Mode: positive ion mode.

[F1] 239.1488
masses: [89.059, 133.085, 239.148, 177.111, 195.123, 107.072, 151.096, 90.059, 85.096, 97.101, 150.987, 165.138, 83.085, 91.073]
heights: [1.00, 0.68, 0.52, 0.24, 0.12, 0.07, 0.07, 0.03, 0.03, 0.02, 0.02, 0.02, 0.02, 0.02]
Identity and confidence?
Likely pentaethylene glycol, OCCOCCOCCOCCOCCO (C10H22O6, [M+H]+). Eluted at 96 s.
Chance of each structure for C10H22O6 [M+H]+: pentaethylene glycol, OCCOCCOCCOCCOCCO, p=0.88; not listed, p=0.12
Annotated peaks: m/z 89.059 C4H9O2+ (piece *CCOCCO); m/z 133.085 C6H13O3+ (piece *CCOCCOCCO); m/z 151.096 C6H15O4+ (piece *OCCOCCOCCO); m/z 177.111 C8H17O4+ (piece *CCOCCOCCOCCO); m/z 239.148 C10H23O6+ (precursor)

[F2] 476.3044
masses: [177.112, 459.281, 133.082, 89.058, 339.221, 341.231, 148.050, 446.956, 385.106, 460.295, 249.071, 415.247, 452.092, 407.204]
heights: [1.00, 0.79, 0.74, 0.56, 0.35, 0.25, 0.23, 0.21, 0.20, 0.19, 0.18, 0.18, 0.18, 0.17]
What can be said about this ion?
Likely decaethylene glycol, OCCOCCOCCOCCOCCOCCOCCOCCOCCOCCO (C20H42O11, [M+NH4]+). Some main peaks are unassigned, so the spectrum may be mixed. Eluted at 125 s.

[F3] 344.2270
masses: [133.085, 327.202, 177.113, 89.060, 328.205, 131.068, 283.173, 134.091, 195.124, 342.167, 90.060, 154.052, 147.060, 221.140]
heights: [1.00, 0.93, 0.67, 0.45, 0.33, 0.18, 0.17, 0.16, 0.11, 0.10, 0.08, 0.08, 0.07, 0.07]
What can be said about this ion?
The ion is C14H34NO8+. This scan alone may not settle the call. Eluted at 45 s.
Annotated peaks: m/z 89.060 C4H9O2+; m/z 133.085 C6H13O3+; m/z 177.113 C11H15NO+•; m/z 195.124 C11H17NO2+•; m/z 283.173 C12H27O7+ (loss of C2H7NO)

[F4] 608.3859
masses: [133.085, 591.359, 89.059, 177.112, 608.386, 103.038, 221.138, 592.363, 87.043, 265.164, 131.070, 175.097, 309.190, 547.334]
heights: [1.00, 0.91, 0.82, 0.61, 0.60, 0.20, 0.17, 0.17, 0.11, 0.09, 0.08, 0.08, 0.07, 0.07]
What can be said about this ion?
Small ions: 133.085 C6H13O3+, 131.070 C6H11O3+, 103.038 C4H7O3+, 89.059 C4H9O2+, 87.043 C4H7O2+. No formula scored well. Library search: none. Eluted at 159 s.

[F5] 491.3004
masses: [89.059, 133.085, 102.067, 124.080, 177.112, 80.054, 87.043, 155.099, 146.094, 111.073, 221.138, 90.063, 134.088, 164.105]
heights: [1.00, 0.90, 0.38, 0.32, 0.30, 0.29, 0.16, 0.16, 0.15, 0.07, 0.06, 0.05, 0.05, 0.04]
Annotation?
Small ions: 133.085 C6H13O3+, 89.059 C4H9O2+, 87.043 C4H7O2+. No formula scored well. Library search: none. Eluted at 176 s.

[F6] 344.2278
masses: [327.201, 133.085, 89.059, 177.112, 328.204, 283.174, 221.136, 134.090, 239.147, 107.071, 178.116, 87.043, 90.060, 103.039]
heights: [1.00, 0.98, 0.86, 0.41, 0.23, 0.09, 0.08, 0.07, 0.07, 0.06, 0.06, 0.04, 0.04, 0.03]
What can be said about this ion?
Likely heptaethylene glycol, OCCOCCOCCOCCOCCOCCOCCO (C14H30O8, [M+NH4]+). Eluted at 139 s.
Chance of each structure for C14H30O8 [M+NH4]+: heptaethylene glycol, OCCOCCOCCOCCOCCOCCOCCO, p=0.77; not listed, p=0.23
Annotated peaks: m/z 89.059 C4H9O2+ (piece *CCOCCO); m/z 107.071 C4H11O3+ (piece *OCCOCCO); m/z 133.085 C6H13O3+ (piece *CCOCCOCCO); m/z 239.147 C10H23O6+ (piece *OCCOCCOCCOCCOCCO); m/z 283.174 C12H27O7+ (piece *OCCOCCOCCOCCOCCOCCO); m/z 327.201 C14H31O8+ (loss of NH3)

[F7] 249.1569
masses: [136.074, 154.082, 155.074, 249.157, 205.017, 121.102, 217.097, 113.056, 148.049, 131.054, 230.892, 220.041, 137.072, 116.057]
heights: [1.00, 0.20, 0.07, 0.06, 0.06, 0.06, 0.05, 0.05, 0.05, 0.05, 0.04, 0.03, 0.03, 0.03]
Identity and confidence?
Tentative composition C12H22N2NaO2+. Another ion of the same compound would help confirm this. Eluted at 71 s.
Annotated peaks: m/z 113.056 C4H10NaO2+; m/z 136.074 C6H11NNaO+; m/z 249.157 C12H22N2NaO2+ (precursor)

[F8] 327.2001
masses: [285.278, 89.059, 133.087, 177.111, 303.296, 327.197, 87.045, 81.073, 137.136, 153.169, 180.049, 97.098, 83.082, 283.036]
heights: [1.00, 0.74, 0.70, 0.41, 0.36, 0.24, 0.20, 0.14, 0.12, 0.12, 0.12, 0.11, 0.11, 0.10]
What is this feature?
Tentative composition C14H31O8+. May be an in-source fragment. Eluted at 107 s.

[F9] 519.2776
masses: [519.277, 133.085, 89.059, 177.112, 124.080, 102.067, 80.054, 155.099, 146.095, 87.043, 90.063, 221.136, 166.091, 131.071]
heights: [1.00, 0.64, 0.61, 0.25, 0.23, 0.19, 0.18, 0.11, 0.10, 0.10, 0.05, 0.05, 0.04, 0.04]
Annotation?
Ion C23H44NaO11+, likely [M+Na]+ of C23H44O11; structure open. Another ion of the same compound would help confirm this. Eluted at 179 s.
Annotated peaks: m/z 87.043 C4H7O2+; m/z 89.059 C4H9O2+; m/z 133.085 C6H13O3+; m/z 177.112 C8H17O4+; m/z 221.136 C10H21O5+; m/z 519.277 C23H44NaO11+ (precursor)

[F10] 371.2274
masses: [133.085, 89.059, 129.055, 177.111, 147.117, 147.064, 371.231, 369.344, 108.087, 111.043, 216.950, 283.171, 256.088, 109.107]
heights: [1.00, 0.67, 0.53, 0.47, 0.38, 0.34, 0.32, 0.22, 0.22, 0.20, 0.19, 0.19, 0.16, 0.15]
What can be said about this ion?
Tentative composition C16H35O9+. Eluted at 68 s.

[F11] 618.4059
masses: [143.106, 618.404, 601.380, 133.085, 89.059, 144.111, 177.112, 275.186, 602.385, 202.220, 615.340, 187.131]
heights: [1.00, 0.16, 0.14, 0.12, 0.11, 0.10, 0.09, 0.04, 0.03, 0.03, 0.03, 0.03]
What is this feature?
Likely CCCCCC(=O)OCCOCCOCCOCCOCCOCCOCCOCCOCCOCCOCCO (C28H56O13, [M+NH4]+). Eluted at 198 s.
Chance of each structure for C28H56O13 [M+NH4]+: CCCCCC(=O)OCCOCCOCCOCCOCCOCCOCCOCCOCCOCCOCCO, p=0.70; CCC(C)(C)C(=O)OCCOCCOCCOCCOCCOCCOCCOCCOCCOCCOCCO, p=0.03; not listed, p=0.27
Annotated peaks: m/z 89.059 C4H9O2+ (piece *CCOCCO); m/z 133.085 C6H13O3+ (piece *CCOCCOCCO); m/z 143.106 C8H15O2+ (piece *CCOC(=O)CCCCC); m/z 177.112 C8H17O4+ (piece *CCOCCOCCOCCO); m/z 618.404 C28H60NO13+ (precursor)

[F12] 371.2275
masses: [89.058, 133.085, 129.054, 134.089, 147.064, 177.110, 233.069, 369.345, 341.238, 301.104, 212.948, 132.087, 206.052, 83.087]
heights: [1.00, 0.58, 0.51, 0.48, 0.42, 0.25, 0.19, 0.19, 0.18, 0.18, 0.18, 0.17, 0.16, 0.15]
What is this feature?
Tentative composition C16H35O9+. Some main peaks are unassigned, so the spectrum may be mixed. Eluted at 101 s.

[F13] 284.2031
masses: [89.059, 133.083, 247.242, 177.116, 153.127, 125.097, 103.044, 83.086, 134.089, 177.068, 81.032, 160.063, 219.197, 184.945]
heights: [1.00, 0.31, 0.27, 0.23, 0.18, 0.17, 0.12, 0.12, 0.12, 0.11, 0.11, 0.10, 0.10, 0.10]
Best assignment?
Small ions: 153.127 C10H17O+. No formula scored well. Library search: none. Eluted at 92 s.

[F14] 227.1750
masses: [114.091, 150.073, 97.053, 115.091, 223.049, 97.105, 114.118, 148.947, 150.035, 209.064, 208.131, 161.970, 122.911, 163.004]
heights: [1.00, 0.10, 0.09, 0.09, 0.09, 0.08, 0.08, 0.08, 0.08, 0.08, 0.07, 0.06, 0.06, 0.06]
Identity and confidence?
Tentative composition C12H23N2O2+. Eluted at 70 s.
Annotated peaks: m/z 114.091 C6H12NO+

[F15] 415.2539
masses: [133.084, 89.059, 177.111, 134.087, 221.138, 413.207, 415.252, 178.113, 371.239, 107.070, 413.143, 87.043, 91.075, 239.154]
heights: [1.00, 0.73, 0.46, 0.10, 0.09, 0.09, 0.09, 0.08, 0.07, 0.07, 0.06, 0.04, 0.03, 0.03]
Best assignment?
Likely Nonaethylene glycol, OCCOCCOCCOCCOCCOCCOCCOCCOCCO (C18H38O10, [M+H]+). This scan alone may not settle the call. Eluted at 36 s.
Chance of each structure for C18H38O10 [M+H]+: Nonaethylene glycol, OCCOCCOCCOCCOCCOCCOCCOCCOCCO, p=0.76; COCOCOCCCOCOCCCOCOCCCOCCOCCO, p=0.04; OCCOCCOCCOCCOCCOCC(O)CCC(CO)(CO)CO, p=0.03; not listed, p=0.17
Annotated peaks: m/z 89.059 C4H9O2+ (piece *CCOCCO); m/z 107.070 C4H11O3+ (piece *OCCOCCO); m/z 133.084 C6H13O3+ (piece *CCOCCOCCO); m/z 177.111 C8H17O4+ (piece *CCOCCOCCOCCO); m/z 415.252 C18H39O10+ (precursor)

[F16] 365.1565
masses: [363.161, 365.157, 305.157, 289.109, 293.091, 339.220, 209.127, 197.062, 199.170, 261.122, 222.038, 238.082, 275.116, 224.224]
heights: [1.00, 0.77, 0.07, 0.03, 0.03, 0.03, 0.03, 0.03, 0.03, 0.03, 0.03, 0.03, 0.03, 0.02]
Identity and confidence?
Tentative composition C14H30KO8+. Another ion of the same compound would help confirm this. Eluted at 47 s.

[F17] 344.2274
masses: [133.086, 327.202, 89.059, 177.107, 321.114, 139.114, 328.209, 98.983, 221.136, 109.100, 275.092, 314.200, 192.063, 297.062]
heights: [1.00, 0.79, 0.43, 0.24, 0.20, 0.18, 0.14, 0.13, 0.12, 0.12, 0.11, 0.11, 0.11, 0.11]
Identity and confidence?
Tentative composition C14H34NO8+. Eluted at 78 s.

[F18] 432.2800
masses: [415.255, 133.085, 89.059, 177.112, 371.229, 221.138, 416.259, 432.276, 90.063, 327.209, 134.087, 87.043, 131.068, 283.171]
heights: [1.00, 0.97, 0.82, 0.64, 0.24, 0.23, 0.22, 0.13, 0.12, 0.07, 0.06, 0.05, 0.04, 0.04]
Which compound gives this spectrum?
The ion is C18H42NO10+. Another ion of the same compound would help confirm this. Eluted at 133 s.
Annotated peaks: m/z 87.043 C4H7O2+; m/z 89.059 C4H9O2+; m/z 133.085 C6H13O3+; m/z 177.112 C8H17O4+; m/z 221.138 C10H21O5+; m/z 432.276 C18H42NO10+ (precursor)

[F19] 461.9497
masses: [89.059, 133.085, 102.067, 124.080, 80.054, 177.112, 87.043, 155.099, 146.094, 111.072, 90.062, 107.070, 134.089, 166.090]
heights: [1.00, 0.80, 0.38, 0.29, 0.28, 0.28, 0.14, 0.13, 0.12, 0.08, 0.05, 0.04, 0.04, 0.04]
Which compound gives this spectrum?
Small ions: 133.085 C6H13O3+, 89.059 C4H9O2+, 87.043 C4H7O2+. No formula scored well. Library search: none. Eluted at 175 s.

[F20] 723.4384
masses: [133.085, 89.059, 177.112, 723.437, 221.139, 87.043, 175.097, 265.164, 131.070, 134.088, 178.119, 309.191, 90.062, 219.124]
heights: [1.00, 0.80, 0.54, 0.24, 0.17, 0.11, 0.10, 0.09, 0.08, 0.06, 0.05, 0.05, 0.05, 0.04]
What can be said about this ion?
[M+H]+ of C32H66O17; best candidate, uncertain: HO-PEG16-OH, OCCOCCOCCOCCOCCOCCOCCOCCOCCOCCOCCOCCOCCOCCOCCOCCO. Eluted at 163 s.
Chance of each structure for C32H66O17 [M+H]+: HO-PEG16-OH, OCCOCCOCCOCCOCCOCCOCCOCCOCCOCCOCCOCCOCCOCCOCCOCCO, p=0.70; not listed, p=0.30
Annotated peaks: m/z 87.043 C4H7O2+; m/z 89.059 C4H9O2+; m/z 131.070 C6H11O3+; m/z 133.085 C6H13O3+; m/z 175.097 C8H15O4+; m/z 265.164 C12H25O6+; m/z 723.437 C32H67O17+ (precursor)

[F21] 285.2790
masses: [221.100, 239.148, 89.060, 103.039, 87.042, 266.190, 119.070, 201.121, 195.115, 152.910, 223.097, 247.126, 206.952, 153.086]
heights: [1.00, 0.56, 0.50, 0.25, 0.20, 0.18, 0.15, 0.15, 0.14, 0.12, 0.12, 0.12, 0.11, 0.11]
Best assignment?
Tentative composition C18H37O2+. Some main peaks are unassigned, so the spectrum may be mixed. Eluted at 93 s.

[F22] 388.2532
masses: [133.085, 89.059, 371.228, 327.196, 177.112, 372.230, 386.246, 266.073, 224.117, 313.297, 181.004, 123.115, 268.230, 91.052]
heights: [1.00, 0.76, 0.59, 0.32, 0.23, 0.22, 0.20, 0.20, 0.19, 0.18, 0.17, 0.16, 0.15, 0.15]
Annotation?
Likely Octaethylene glycol, OCCOCCOCCOCCOCCOCCOCCOCCO (C16H34O9, [M+NH4]+). Some main peaks are unassigned, so the spectrum may be mixed. Eluted at 107 s.

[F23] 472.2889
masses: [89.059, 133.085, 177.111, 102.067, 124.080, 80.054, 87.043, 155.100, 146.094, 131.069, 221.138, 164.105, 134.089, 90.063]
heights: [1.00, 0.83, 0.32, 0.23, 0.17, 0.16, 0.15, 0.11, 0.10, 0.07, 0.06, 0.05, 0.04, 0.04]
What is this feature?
Small ions: 89.059 C4H9O2+, 87.043 C4H7O2+. No formula scored well. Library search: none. Eluted at 169 s.

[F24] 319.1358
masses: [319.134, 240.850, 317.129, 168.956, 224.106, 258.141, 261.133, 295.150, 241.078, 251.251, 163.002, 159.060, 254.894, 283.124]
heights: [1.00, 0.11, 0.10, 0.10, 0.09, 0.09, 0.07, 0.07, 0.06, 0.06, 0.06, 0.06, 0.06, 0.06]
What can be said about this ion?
No formula scored well. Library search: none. Eluted at 87 s.

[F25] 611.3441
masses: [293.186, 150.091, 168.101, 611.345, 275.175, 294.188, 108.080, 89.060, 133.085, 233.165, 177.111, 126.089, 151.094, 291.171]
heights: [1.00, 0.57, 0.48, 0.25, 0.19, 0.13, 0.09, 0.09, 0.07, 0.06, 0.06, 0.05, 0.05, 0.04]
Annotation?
Ion C33H47N4O7+, likely [M+H]+ of C33H46N4O7; structure open. Class: Tetrapyrroles and derivatives. Eluted at 192 s.
Annotated peaks: m/z 108.080 C7H10N+; m/z 150.091 C9H12NO+; m/z 168.101 C9H14NO2+; m/z 275.175 C16H23N2O2+; m/z 293.186 C16H25N2O3+; m/z 611.345 C33H47N4O7+ (precursor)

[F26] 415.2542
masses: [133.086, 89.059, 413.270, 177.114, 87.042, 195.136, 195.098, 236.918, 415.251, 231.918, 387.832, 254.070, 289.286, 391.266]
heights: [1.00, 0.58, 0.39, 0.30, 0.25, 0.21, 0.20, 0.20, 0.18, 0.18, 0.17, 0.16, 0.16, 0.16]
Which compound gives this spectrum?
The ion is C18H39O10+. Some main peaks are unassigned, so the spectrum may be mixed. Eluted at 73 s.

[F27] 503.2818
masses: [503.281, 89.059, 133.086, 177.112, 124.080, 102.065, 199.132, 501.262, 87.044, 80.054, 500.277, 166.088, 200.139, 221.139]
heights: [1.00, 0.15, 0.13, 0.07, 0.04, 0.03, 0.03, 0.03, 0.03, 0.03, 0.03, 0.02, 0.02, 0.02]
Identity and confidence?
Small ions: 133.086 C6H13O3+, 102.065 C3H8N3O+, 89.059 C4H9O2+, 87.044 C4H7O2+. No formula scored well. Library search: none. Eluted at 186 s.

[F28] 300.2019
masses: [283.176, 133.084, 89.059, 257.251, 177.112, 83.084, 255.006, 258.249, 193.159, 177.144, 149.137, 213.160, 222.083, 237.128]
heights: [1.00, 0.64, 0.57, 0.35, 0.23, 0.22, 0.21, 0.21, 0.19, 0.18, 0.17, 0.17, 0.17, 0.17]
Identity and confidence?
Small ions: 89.059 C4H9O2+. No formula scored well. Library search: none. Eluted at 55 s.

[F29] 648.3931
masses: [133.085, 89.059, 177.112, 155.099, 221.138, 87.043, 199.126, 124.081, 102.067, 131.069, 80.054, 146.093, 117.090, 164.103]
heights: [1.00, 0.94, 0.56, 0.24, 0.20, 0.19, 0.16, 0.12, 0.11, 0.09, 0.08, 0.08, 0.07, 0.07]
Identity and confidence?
Small ions: 133.085 C6H13O3+, 89.059 C4H9O2+, 87.043 C4H7O2+. No formula scored well. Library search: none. Eluted at 175 s.

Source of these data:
Organism: Homo sapiens
MS platform: maXis
Preparation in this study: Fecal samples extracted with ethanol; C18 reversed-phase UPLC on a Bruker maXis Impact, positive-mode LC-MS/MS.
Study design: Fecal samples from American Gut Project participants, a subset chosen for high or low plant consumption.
Extract: ethanol
Material: feces
Method: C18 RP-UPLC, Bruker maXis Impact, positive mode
Dataset: AGP high/low plant consumption subset
